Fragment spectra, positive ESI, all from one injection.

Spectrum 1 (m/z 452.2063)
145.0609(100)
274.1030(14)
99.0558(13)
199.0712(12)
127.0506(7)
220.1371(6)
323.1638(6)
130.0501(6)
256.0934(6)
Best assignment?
C18H34N3O8S+; most likely C18H33N3O8S as [M+H]+. No structure assigned. Class: Carboxylic acids and derivatives. Retention time: 252 s.
Structure candidates for C18H33N3O8S [M+H]+, most likely first: 0.16 CCCCCCCCS(=O)(=O)CC(NC(=O)CCC(N)C(=O)O)C(=O)NCC(=O)O (in silico); 0.84 other
Peaks: 99.0558: C4H7N2O+; 127.0506: C5H7N2O2+; 130.0501: C5H8NO3+; 145.0609: C5H9N2O3+; 199.0712: C8H11N2O4+; 220.1371: C10H22NO2S+; 256.0934: C10H14N3O5+; 323.1638: C13H27N2O5S+

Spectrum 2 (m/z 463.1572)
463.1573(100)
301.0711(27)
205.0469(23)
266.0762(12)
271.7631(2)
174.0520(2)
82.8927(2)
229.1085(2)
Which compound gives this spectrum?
C21H28NaO10+; most likely C21H28O10 as [M+Na]+. No structure assigned. Retention time: 212 s.
Structure candidates for C21H28O10 [M+Na]+, most likely first: 0.49 COc1cc(C(O)C(CO)Oc2c(OC)cc(C(O)C(O)CO)cc2OC)ccc1O; 0.51 other
Peaks: 205.0469: C9H10NaO4+; 229.1085: C11H17O5+; 266.0762: C11H15NaO6+•; 463.1573: C21H28NaO10+ precursor

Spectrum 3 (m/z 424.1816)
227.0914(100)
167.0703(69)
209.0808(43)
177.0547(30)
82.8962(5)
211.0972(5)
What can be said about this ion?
Tentatively COc1cc(C(O)C(CO)OC2OC(CO)C(O)C(O)C2O)cc(OC)c1O or a related isomer (C17H26O11, [M+NH4]+). Retention time: 138 s.
Structure candidates for C17H26O11 [M+NH4]+, most likely first: 0.15 COc1cc(C(O)C(O)CO)cc(OC)c1OC1OC(CO)C(O)C(O)C1O; 0.13 COc1cc(C(O)C(CO)OC2OC(CO)C(O)C(O)C2O)cc(OC)c1O; 0.12 COc1cc(C(OC2OC(CO)C(O)C(O)C2O)C(O)CO)cc(OC)c1O; 0.03 COc1cc(C(O)C(O)COC2OC(CO)C(O)C(O)C2O)cc(OC)c1O; 0.57 other
Peaks: 167.0703: C9H11O3+; 177.0547: C10H9O3+; 209.0808: C11H13O4+; 211.0972: C11H15O4+; 227.0914: C11H15O5+

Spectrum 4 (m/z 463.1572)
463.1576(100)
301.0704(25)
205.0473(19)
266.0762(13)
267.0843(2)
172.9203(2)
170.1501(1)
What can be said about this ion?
C21H28NaO10+; most likely C21H28O10 as [M+Na]+. No structure assigned. Retention time: 212 s.
Structure candidates for C21H28O10 [M+Na]+, most likely first: 0.49 COc1cc(C(O)C(CO)Oc2c(OC)cc(C(O)C(O)CO)cc2OC)ccc1O; 0.51 other
Peaks: 205.0473: C9H10NaO4+; 266.0762: C11H15NaO6+•; 267.0843: C11H16NaO6+; 463.1576: C21H28NaO10+ precursor

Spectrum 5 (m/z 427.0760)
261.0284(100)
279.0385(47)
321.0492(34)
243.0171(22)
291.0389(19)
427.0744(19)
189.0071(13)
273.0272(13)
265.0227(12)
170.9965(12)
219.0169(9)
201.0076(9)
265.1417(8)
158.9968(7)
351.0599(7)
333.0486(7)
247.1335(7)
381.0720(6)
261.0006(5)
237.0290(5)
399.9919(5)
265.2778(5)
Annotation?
Mass differences fit C6H10O5 to 265.0227. Formula candidates: C19H20N2NaO4S2+ (93% of fragment height). Retention time: 121 s.

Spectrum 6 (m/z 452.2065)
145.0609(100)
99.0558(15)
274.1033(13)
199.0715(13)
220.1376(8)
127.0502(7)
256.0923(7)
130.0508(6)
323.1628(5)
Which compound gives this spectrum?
C18H34N3O8S+; most likely C18H33N3O8S as [M+H]+. No structure assigned. Class: Carboxylic acids and derivatives. Retention time: 251 s.
Structure candidates for C18H33N3O8S [M+H]+, most likely first: 0.16 CCCCCCCCS(=O)(=O)CC(NC(=O)CCC(N)C(=O)O)C(=O)NCC(=O)O (in silico); 0.84 other
Peaks: 99.0558: C4H7N2O+; 127.0502: C5H7N2O2+; 130.0508: C5H8NO3+; 145.0609: C5H9N2O3+; 199.0715: C8H11N2O4+; 220.1376: C10H22NO2S+; 274.1033: C10H16N3O6+

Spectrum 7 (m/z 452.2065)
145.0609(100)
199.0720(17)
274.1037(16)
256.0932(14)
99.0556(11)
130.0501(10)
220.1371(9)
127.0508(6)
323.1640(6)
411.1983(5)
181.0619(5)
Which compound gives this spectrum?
C18H34N3O8S+; most likely C18H33N3O8S as [M+H]+. No structure assigned. Class: Carboxylic acids and derivatives. Retention time: 249 s.
Structure candidates for C18H33N3O8S [M+H]+, most likely first: 0.16 CCCCCCCCS(=O)(=O)CC(NC(=O)CCC(N)C(=O)O)C(=O)NCC(=O)O (in silico); 0.84 other
Peaks: 99.0556: C4H7N2O+; 127.0508: C5H7N2O2+; 130.0501: C5H8NO3+; 145.0609: C5H9N2O3+; 181.0619: C8H9N2O3+; 199.0720: C8H11N2O4+; 220.1371: C10H22NO2S+; 256.0932: C10H14N3O5+; 274.1037: C10H16N3O6+; 323.1640: C13H27N2O5S+

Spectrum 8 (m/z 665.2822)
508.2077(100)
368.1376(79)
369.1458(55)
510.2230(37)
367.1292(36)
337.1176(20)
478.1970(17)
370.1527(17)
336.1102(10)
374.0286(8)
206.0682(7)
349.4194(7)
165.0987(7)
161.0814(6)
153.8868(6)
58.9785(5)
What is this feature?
Fragments with one fitting formula: 161.0814 C7H13O4+. Formula candidates: C34H41N4O10+ (86% of fragment height). Retention time: 259 s.

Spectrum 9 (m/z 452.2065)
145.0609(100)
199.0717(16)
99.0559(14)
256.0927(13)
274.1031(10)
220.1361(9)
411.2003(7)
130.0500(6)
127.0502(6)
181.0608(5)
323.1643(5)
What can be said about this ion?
C18H34N3O8S+; most likely C18H33N3O8S as [M+H]+. No structure assigned. Class: Carboxylic acids and derivatives. Retention time: 248 s.
Structure candidates for C18H33N3O8S [M+H]+, most likely first: 0.16 CCCCCCCCS(=O)(=O)CC(NC(=O)CCC(N)C(=O)O)C(=O)NCC(=O)O (in silico); 0.84 other
Peaks: 99.0559: C4H7N2O+; 127.0502: C5H7N2O2+; 130.0500: C5H8NO3+; 145.0609: C5H9N2O3+; 181.0608: C8H9N2O3+; 199.0717: C8H11N2O4+; 256.0927: C10H14N3O5+; 323.1643: C13H27N2O5S+

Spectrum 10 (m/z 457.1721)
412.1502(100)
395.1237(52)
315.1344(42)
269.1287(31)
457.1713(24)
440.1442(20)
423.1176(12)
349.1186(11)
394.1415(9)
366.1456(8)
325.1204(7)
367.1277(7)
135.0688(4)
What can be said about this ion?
Tentatively NC(=O)CC1NC(=O)C(N)Cc2ccc(O)c(c2)Oc2ccc(cc2)CC(C(=O)O)NC1=O or a related isomer (C22H24N4O7, [M+H]+). Class: Carboxylic acids and derivatives. Retention time: 195 s.
Structure candidates for C22H24N4O7 [M+H]+, most likely first: 0.24 NC(=O)CC1NC(=O)C(N)Cc2ccc(O)c(c2)Oc2ccc(cc2)CC(C(=O)O)NC1=O; 0.24 NC(=O)CC1NC(=O)C(N)Cc2ccc(O)c(c2)Oc2cccc(c2)CC(C(=O)O)NC1=O; 0.52 other
Peaks: 269.1287: C16H17N2O2+; 315.1344: C17H19N2O4+; 349.1186: C20H17N2O4+; 366.1456: C20H20N3O4+; 394.1415: C21H20N3O5+; 395.1237: C21H19N2O6+; 412.1502: C21H22N3O6+; 457.1713: C22H25N4O7+ precursor

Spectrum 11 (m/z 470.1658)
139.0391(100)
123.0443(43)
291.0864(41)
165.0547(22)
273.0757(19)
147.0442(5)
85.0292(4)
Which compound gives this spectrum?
Tentatively Catechin 7-O-glucopyranoside, OCC1OC(Oc2cc(O)c3c(c2)OC(c2ccc(O)c(O)c2)C(O)C3)C(O)C(O)C1O or a related isomer (C21H24O11, [M+NH4]+). Class: Flavonoids. Retention time: 224 s.
Structure candidates for C21H24O11 [M+NH4]+, most likely first: 0.38 Catechin 7-O-glucopyranoside, OCC1OC(Oc2cc(O)c3c(c2)OC(c2ccc(O)c(O)c2)C(O)C3)C(O)C(O)C1O; 0.11 Catechin 3-O-glucose, OCC1OC(OC2Cc3c(O)cc(O)cc3OC2c2ccc(O)c(O)c2)C(O)C(O)C1O; 0.10 Catechin-5-O-glucoside, OCC1OC(Oc2cc(O)cc3c2CC(O)C(c2ccc(O)c(O)c2)O3)C(O)C(O)C1O; 0.04 Catechin 3'-glucoside, OCC1OC(Oc2cc(C3Oc4cc(O)cc(O)c4CC3O)ccc2O)C(O)C(O)C1O; 0.04 Catechin 4'-O-glucopyranoside, OCC1OC(Oc2ccc(C3Oc4cc(O)cc(O)c4CC3O)cc2O)C(O)C(O)C1O; 0.33 other
Peaks: 85.0292: C4H5O2+; 123.0443: C7H7O2+; 139.0391: C7H7O3+; 147.0442: C9H7O2+; 165.0547: C9H9O3+; 273.0757: C15H13O5+; 291.0864: C15H15O6+

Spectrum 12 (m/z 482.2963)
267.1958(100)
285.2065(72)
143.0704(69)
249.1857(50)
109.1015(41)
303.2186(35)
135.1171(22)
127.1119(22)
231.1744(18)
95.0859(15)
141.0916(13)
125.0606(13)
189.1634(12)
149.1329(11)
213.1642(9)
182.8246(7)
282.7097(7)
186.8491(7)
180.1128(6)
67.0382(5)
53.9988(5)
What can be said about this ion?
C22H44NO10+; most likely C22H40O10 as [M+NH4]+. No structure assigned. Retention time: 262 s.
Peaks: 95.0859: C7H11+; 109.1015: C8H13+; 125.0606: C7H9O2+; 127.1119: C8H15O+; 135.1171: C10H15+; 141.0916: C8H13O2+; 143.0704: C7H11O3+; 149.1329: C11H17+; 189.1634: C14H21+; 213.1642: C16H21+; 231.1744: C16H23O+; 249.1857: C16H25O2+; 285.2065: C16H29O4+

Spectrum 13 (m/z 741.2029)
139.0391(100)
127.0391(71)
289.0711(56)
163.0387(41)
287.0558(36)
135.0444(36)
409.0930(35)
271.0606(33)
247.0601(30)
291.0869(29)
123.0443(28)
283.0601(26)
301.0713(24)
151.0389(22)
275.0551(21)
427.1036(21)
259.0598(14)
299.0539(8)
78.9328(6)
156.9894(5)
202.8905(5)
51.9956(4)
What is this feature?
C36H37O17+; most likely C36H36O17 as [M+H]+. No structure assigned. Class: Flavonoids. Retention time: 202 s.
Structure candidates for C36H36O17 [M+H]+, most likely first: 0.06 7-O-Glucopyranosylcatechin-(4alpha->8)-catechin, OCC1OC(Oc2cc(O)c3c(c2)OC(c2ccc(O)c(O)c2)C(O)C3c2c(O)cc(O)c3c2OC(c2ccc(O)c(O)c2)C(O)C3)C(O)C(O)C1O; 0.05 OCC1OC(OC2C(c3ccc(O)c(O)c3)Oc3cc(O)cc(O)c3C2c2c(O)cc(O)c3c2OC(c2ccc(O)c(O)c2)C(O)C3)C(O)C(O)C1O; 0.89 other
Peaks: 123.0443: C7H7O2+; 127.0391: C6H7O3+; 135.0444: C8H7O2+; 139.0391: C7H7O3+; 151.0389: C8H7O3+; 163.0387: C9H7O3+; 247.0601: C13H11O5+; 259.0598: C14H11O5+; 271.0606: C15H11O5+; 275.0551: C14H11O6+; 283.0601: C16H11O5+; 287.0558: C15H11O6+; 289.0711: C15H13O6+; 291.0869: C15H15O6+; 301.0713: C16H13O6+; 409.0930: C22H17O8+; 427.1036: C22H19O9+

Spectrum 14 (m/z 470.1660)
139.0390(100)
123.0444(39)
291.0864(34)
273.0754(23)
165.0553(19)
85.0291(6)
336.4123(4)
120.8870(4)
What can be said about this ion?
Tentatively Catechin 7-O-glucopyranoside, OCC1OC(Oc2cc(O)c3c(c2)OC(c2ccc(O)c(O)c2)C(O)C3)C(O)C(O)C1O or a related isomer (C21H24O11, [M+NH4]+). Class: Flavonoids. Retention time: 225 s.
Structure candidates for C21H24O11 [M+NH4]+, most likely first: 0.38 Catechin 7-O-glucopyranoside, OCC1OC(Oc2cc(O)c3c(c2)OC(c2ccc(O)c(O)c2)C(O)C3)C(O)C(O)C1O; 0.11 Catechin 3-O-glucose, OCC1OC(OC2Cc3c(O)cc(O)cc3OC2c2ccc(O)c(O)c2)C(O)C(O)C1O; 0.10 Catechin-5-O-glucoside, OCC1OC(Oc2cc(O)cc3c2CC(O)C(c2ccc(O)c(O)c2)O3)C(O)C(O)C1O; 0.04 Catechin 3'-glucoside, OCC1OC(Oc2cc(C3Oc4cc(O)cc(O)c4CC3O)ccc2O)C(O)C(O)C1O; 0.04 Catechin 4'-O-glucopyranoside, OCC1OC(Oc2ccc(C3Oc4cc(O)cc(O)c4CC3O)cc2O)C(O)C(O)C1O; 0.33 other
Peaks: 85.0291: C4H5O2+; 123.0444: C7H7O2+; 139.0390: C7H7O3+; 165.0553: C9H9O3+; 273.0754: C15H13O5+; 291.0864: C15H15O6+

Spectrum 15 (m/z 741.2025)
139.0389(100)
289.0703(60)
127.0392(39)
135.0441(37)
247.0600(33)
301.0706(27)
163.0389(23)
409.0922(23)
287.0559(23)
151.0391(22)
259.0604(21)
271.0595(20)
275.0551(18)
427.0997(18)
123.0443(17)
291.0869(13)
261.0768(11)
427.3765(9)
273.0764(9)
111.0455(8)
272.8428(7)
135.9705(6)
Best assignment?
C36H37O17+; most likely C36H36O17 as [M+H]+. No structure assigned. Class: Flavonoids. Retention time: 209 s.
Structure candidates for C36H36O17 [M+H]+, most likely first: 0.06 7-O-Glucopyranosylcatechin-(4alpha->8)-catechin, OCC1OC(Oc2cc(O)c3c(c2)OC(c2ccc(O)c(O)c2)C(O)C3c2c(O)cc(O)c3c2OC(c2ccc(O)c(O)c2)C(O)C3)C(O)C(O)C1O; 0.05 OCC1OC(OC2C(c3ccc(O)c(O)c3)Oc3cc(O)cc(O)c3C2c2c(O)cc(O)c3c2OC(c2ccc(O)c(O)c2)C(O)C3)C(O)C(O)C1O; 0.89 other
Peaks: 123.0443: C7H7O2+; 127.0392: C6H7O3+; 135.0441: C8H7O2+; 139.0389: C7H7O3+; 151.0391: C8H7O3+; 163.0389: C9H7O3+; 247.0600: C13H11O5+; 259.0604: C14H11O5+; 261.0768: C14H13O5+; 273.0764: C15H13O5+; 275.0551: C14H11O6+; 287.0559: C15H11O6+; 289.0703: C15H13O6+; 291.0869: C15H15O6+; 301.0706: C16H13O6+; 409.0922: C22H17O8+

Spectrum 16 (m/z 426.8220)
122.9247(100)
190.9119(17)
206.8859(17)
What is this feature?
Likely inorganic or metal-containing ion. Retention time: 109 s.

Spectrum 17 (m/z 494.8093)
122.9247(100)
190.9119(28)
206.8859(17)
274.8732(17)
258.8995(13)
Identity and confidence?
Likely inorganic or metal-containing ion. Retention time: 107 s.

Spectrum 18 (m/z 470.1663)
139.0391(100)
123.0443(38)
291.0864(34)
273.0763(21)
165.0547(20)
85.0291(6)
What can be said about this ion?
Tentatively Catechin 7-O-glucopyranoside, OCC1OC(Oc2cc(O)c3c(c2)OC(c2ccc(O)c(O)c2)C(O)C3)C(O)C(O)C1O or a related isomer (C21H24O11, [M+NH4]+). Class: Flavonoids. Retention time: 223 s.
Structure candidates for C21H24O11 [M+NH4]+, most likely first: 0.38 Catechin 7-O-glucopyranoside, OCC1OC(Oc2cc(O)c3c(c2)OC(c2ccc(O)c(O)c2)C(O)C3)C(O)C(O)C1O; 0.11 Catechin 3-O-glucose, OCC1OC(OC2Cc3c(O)cc(O)cc3OC2c2ccc(O)c(O)c2)C(O)C(O)C1O; 0.10 Catechin-5-O-glucoside, OCC1OC(Oc2cc(O)cc3c2CC(O)C(c2ccc(O)c(O)c2)O3)C(O)C(O)C1O; 0.04 Catechin 3'-glucoside, OCC1OC(Oc2cc(C3Oc4cc(O)cc(O)c4CC3O)ccc2O)C(O)C(O)C1O; 0.04 Catechin 4'-O-glucopyranoside, OCC1OC(Oc2ccc(C3Oc4cc(O)cc(O)c4CC3O)cc2O)C(O)C(O)C1O; 0.33 other
Peaks: 85.0291: C4H5O2+; 123.0443: C7H7O2+; 139.0391: C7H7O3+; 165.0547: C9H9O3+; 273.0763: C15H13O5+; 291.0864: C15H15O6+

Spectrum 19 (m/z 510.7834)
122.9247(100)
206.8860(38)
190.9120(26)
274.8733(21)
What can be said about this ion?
Likely inorganic or metal-containing ion. Retention time: 107 s.

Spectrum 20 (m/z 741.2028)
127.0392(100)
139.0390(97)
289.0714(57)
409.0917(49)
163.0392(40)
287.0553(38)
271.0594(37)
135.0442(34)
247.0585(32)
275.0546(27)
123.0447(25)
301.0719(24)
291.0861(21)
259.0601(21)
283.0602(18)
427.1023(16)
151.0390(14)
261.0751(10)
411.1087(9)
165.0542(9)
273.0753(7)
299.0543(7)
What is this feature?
C36H37O17+; most likely C36H36O17 as [M+H]+. No structure assigned. Class: Flavonoids. Retention time: 203 s.
Structure candidates for C36H36O17 [M+H]+, most likely first: 0.06 7-O-Glucopyranosylcatechin-(4alpha->8)-catechin, OCC1OC(Oc2cc(O)c3c(c2)OC(c2ccc(O)c(O)c2)C(O)C3c2c(O)cc(O)c3c2OC(c2ccc(O)c(O)c2)C(O)C3)C(O)C(O)C1O; 0.05 OCC1OC(OC2C(c3ccc(O)c(O)c3)Oc3cc(O)cc(O)c3C2c2c(O)cc(O)c3c2OC(c2ccc(O)c(O)c2)C(O)C3)C(O)C(O)C1O; 0.89 other
Peaks: 123.0447: C7H7O2+; 127.0392: C6H7O3+; 135.0442: C8H7O2+; 139.0390: C7H7O3+; 151.0390: C8H7O3+; 163.0392: C9H7O3+; 165.0542: C9H9O3+; 259.0601: C14H11O5+; 283.0602: C16H11O5+; 287.0553: C15H11O6+; 289.0714: C15H13O6+; 291.0861: C15H15O6+; 301.0719: C16H13O6+; 409.0917: C22H17O8+; 411.1087: C22H19O8+; 427.1023: C22H19O9+

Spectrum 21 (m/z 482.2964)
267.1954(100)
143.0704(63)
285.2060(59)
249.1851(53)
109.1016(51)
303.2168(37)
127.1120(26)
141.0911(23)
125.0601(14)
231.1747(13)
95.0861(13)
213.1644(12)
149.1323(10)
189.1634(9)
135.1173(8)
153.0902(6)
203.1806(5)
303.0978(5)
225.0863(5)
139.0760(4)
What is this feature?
C22H44NO10+; most likely C22H40O10 as [M+NH4]+. No structure assigned. Retention time: 260 s.
Peaks: 95.0861: C7H11+; 109.1016: C8H13+; 125.0601: C7H9O2+; 127.1120: C8H15O+; 135.1173: C10H15+; 139.0760: C8H11O2+; 141.0911: C8H13O2+; 143.0704: C7H11O3+; 149.1323: C11H17+; 189.1634: C14H21+; 203.1806: C15H23+; 213.1644: C16H21+; 231.1747: C16H23O+; 249.1851: C16H25O2+; 285.2060: C16H29O4+; 303.2168: C16H31O5+

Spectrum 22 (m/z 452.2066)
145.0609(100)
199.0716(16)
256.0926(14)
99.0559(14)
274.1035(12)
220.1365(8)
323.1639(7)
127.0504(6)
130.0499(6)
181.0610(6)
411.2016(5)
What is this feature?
C18H34N3O8S+; most likely C18H33N3O8S as [M+H]+. No structure assigned. Class: Carboxylic acids and derivatives. Retention time: 249 s.
Structure candidates for C18H33N3O8S [M+H]+, most likely first: 0.16 CCCCCCCCS(=O)(=O)CC(NC(=O)CCC(N)C(=O)O)C(=O)NCC(=O)O (in silico); 0.84 other
Peaks: 99.0559: C4H7N2O+; 127.0504: C5H7N2O2+; 130.0499: C5H8NO3+; 145.0609: C5H9N2O3+; 181.0610: C8H9N2O3+; 199.0716: C8H11N2O4+; 220.1365: C10H22NO2S+; 256.0926: C10H14N3O5+; 274.1035: C10H16N3O6+; 323.1639: C13H27N2O5S+

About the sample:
Source given for the study: Viridiplantae
Acquired on: Orbitrap Fusion
Sample: setting: botanical garden, adult live plants
Title: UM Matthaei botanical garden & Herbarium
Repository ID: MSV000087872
